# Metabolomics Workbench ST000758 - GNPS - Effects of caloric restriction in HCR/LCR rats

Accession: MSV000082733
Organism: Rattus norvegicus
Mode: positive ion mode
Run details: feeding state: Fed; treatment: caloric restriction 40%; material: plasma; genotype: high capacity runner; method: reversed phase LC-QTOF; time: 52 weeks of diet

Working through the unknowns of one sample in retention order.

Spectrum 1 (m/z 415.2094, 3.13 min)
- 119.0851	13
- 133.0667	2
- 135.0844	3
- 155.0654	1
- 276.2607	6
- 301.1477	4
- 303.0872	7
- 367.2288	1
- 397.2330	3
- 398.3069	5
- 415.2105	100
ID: Ion formula probably C22H32NaO6+.

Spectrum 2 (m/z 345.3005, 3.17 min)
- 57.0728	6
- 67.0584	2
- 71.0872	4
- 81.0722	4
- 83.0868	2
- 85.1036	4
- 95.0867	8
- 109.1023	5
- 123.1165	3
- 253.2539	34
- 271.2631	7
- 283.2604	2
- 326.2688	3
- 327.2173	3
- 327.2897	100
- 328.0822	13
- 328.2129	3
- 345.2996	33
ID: Tentatively the lipid MG 17:0 (C20H40O4, [M+H]+). A better scan would help confirm this.
Assigned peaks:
95.0867 = C7H11+
109.1023 = C8H13+
253.2539 = C17H33O+
271.2631 = C17H35O2+
327.2897 = C20H39O3+
345.2996 = precursor

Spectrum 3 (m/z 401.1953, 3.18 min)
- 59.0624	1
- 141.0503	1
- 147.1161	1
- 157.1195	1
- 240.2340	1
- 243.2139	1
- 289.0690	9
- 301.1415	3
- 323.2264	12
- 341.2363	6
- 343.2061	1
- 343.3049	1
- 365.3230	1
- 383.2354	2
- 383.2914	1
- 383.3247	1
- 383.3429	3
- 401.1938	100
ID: Ion formula probably C21H30NaO6+.

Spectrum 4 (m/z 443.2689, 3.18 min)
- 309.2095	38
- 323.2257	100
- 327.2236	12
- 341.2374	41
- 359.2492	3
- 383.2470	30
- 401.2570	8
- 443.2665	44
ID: Candidate ion formulas, none certain: C20H45O6P2+ 0.26. Precursor loses C2H4O2 to 383.2470.

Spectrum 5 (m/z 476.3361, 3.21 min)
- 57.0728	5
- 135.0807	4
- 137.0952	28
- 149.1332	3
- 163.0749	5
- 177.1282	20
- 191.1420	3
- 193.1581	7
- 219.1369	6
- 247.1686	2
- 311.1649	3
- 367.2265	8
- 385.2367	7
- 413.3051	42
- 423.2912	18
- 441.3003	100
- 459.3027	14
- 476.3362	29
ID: Ion C28H46NO5+, likely [M+NH4]+ of C28H42O5; structure open.
Assigned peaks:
135.0807 = C9H11O+
163.0749 = C10H11O2+
177.1282 = C12H17O+
193.1581 = C13H21O+
413.3051 = C27H41O3+
423.2912 = C28H39O3+
441.3003 = C28H41O4+
476.3362 = precursor

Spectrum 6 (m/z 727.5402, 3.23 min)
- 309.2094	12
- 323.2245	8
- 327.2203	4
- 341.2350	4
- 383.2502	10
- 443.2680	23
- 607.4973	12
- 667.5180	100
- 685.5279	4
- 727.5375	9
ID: Candidate ion formulas, none certain: C40H76N2O7P+ 0.14. Precursor loses C2H4O2 to 667.5180.

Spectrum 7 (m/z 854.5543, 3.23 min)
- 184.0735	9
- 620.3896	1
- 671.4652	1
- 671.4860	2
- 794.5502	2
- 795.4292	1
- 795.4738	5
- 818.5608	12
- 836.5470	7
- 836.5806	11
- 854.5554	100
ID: Ion formula probably C46H81NO11P+. A better scan would help confirm this.

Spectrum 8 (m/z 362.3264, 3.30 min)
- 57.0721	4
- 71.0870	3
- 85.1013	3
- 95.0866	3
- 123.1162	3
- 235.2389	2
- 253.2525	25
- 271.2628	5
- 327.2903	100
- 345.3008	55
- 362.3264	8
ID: Likely the lipid MG 17:0 (C20H40O4, [M+NH4]+).
Assigned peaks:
253.2525 = C17H33O+
271.2628 = C17H35O2+
327.2903 = C20H39O3+
345.3008 = C20H41O4+
362.3264 = precursor

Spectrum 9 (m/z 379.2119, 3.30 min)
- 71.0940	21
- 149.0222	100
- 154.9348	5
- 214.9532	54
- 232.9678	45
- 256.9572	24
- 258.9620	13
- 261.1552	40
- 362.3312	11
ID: Ion formula probably C21H31O6+. A better scan would help confirm this.

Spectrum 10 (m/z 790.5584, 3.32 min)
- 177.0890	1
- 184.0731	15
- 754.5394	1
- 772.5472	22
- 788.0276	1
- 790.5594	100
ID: Ion formula probably C42H81NO10P+. Likely class: Glycerophospholipids.
Assigned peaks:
184.0731 = C5H15NO4P+
754.5394 = C42H77NO8P+
772.5472 = C42H79NO9P+
790.5594 = precursor

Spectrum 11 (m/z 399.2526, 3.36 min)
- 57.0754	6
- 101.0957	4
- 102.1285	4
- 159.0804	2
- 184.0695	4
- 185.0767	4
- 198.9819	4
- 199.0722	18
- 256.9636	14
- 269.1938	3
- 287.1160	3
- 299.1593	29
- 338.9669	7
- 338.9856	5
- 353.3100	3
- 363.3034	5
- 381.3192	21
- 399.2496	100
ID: The ion is C18H40O7P+. A better scan would help confirm this.

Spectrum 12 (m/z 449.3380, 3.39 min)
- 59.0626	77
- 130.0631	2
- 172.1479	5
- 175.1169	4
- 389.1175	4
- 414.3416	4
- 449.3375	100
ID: Ion formula probably C26H45N2O4+. This ion alone may not settle the call.

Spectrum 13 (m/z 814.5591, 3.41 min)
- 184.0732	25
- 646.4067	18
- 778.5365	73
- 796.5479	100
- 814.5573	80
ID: Tentatively the lipid PC O-36:5;O3 (C44H80NO10P, [M+H]+).
Assigned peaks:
184.0732 = C5H15NO4P+
646.4067 = C33H61NO9P+
778.5365 = C44H77NO8P+
796.5479 = C44H79NO9P+
814.5573 = precursor

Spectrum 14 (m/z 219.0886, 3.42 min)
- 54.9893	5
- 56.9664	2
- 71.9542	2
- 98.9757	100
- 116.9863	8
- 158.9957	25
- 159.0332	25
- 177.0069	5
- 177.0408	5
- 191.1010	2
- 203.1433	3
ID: Reads as metal adduct ion.

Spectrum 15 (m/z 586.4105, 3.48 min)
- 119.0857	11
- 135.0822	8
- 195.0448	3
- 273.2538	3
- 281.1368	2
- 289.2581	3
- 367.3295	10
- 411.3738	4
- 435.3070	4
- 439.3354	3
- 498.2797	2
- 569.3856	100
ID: Precursor loses NH3 to 569.3856. Fragments with one fitting formula: 119.0857 C9H11+.
